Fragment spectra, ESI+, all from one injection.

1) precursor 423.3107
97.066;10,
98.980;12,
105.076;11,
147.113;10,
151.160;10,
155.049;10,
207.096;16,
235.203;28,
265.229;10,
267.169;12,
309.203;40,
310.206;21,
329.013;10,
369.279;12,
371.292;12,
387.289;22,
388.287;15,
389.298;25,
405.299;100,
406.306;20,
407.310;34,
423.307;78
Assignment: Neutral losses: H2O to 405.299, 2 H2O to 387.289, 3 H2O to 369.279. Main product ions: 405.299 C25H41O4+, 309.203 C18H29O4+. Best ion formula, uncertain: C25H43O5+. Confidence 0.57. tR 5.8 min.

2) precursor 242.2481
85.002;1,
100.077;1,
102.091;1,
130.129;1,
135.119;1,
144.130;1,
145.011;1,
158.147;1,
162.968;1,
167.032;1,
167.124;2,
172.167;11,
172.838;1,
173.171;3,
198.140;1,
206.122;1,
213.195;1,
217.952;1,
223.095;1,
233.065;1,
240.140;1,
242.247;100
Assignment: Peaks explained: 102.091 C5H12NO+, 100.077 C5H10NO+. Best ion formula, uncertain: C15H32NO+. tR 6.7 min.

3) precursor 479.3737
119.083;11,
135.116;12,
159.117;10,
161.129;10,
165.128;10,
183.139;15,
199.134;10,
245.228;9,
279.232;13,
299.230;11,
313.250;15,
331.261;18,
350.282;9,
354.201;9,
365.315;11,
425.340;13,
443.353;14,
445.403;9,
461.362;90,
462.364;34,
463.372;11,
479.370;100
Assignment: Neutral losses: H2O to 461.362, 2 H2O to 443.353, 3 H2O to 425.340. Assigned ions: 461.362 C29H49O4+, 443.353 C29H47O3+, 425.340 C29H45O2+, 331.261 C22H35O2+, 279.232 C18H31O2+, 183.139 C11H19O2+. Best ion formula, uncertain: C29H51O5+. Confidence 0.80. tR 6.8 min.

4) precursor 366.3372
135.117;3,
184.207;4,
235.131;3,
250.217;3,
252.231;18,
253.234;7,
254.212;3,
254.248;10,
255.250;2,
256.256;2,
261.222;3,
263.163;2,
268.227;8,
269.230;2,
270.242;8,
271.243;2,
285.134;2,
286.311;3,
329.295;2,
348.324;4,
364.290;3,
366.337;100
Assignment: Neutral losses: H2O to 348.324. Fragments: 270.242 C16H32NO2+, 254.248 C16H32NO+, 252.231 C16H30NO+. Best ion formula, uncertain: C23H44NO2+. Confidence 0.59. tR 7.9 min.

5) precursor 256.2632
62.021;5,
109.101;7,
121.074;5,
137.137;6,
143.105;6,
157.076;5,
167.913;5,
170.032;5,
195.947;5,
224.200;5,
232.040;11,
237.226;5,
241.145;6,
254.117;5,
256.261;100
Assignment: Best ion formula, uncertain: C16H34NO+. Possibly formed in the source. tR 9.9 min.

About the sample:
Sample origin: Cyanobacteria
Acquired on: maXis
Preparation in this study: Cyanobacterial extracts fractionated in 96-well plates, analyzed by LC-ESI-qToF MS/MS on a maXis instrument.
Sample: method: LC-ESI-qToF MS/MS, maXis
Dataset: Cyanobacteria
Accession: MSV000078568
